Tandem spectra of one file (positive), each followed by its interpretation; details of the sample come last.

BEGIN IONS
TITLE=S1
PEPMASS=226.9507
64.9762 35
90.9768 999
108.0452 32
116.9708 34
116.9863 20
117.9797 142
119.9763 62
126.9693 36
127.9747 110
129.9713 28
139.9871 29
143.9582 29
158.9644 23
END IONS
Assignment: Reads as inorganic or metal-containing ion. Retention time: 2060 s.

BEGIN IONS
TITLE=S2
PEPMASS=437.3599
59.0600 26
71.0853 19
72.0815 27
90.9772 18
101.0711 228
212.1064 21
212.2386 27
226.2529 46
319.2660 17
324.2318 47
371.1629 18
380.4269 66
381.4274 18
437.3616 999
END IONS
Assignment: Small ions: 101.0711 C4H9N2O+, 72.0815 C4H10N+, 59.0600 C2H7N2+. Formula: undetermined. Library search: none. Retention time: 2075 s.

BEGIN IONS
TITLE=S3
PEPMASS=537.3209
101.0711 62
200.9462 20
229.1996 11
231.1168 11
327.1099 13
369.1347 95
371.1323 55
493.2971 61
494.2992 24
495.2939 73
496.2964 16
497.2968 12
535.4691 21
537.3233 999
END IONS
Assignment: Small ions: 101.0711 C4H9N2O+. Formula: undetermined. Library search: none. Retention time: 2080 s.

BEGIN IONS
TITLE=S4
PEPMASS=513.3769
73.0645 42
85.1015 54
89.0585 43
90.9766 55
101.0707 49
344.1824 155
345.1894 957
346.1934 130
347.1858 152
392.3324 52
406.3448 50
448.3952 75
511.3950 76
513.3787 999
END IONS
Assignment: Small ions: 101.0707 C4H9N2O+, 85.1015 C6H13+. Formula: undetermined. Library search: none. Retention time: 2100 s.

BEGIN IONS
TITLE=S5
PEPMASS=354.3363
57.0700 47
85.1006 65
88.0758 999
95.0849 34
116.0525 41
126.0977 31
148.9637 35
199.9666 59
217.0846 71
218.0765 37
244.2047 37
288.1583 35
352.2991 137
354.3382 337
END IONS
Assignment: Ion C22H44NO2+, likely [M+H]+ of C22H43NO2; structure open. Retention time: 2112 s.

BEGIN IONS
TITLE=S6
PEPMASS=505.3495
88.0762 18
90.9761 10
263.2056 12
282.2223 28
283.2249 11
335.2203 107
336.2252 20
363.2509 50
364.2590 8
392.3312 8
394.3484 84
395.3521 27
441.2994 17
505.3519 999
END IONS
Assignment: Small ions: 88.0762 C4H10NO+. Formula: undetermined. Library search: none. Retention time: 2115 s.

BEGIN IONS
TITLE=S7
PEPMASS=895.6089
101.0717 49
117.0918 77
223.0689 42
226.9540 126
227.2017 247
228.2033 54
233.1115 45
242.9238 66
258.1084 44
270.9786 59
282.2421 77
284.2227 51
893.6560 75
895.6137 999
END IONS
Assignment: Small ions: 117.0918 C6H13O2+, 101.0717 C4H9N2O+. Formula: undetermined. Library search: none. Retention time: 2118 s.

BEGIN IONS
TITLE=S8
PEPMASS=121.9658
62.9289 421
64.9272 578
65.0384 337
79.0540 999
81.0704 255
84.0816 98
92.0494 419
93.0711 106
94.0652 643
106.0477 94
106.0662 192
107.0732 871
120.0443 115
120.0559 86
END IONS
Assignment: Formula: undetermined. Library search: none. Retention time: 2120 s.

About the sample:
Sample origin: Pseudomonas putida
Mass spectrometer: maXis
Preparation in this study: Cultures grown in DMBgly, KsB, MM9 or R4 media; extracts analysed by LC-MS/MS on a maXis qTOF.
Run details: medium: DMBgly; strain: BW11M1
Title: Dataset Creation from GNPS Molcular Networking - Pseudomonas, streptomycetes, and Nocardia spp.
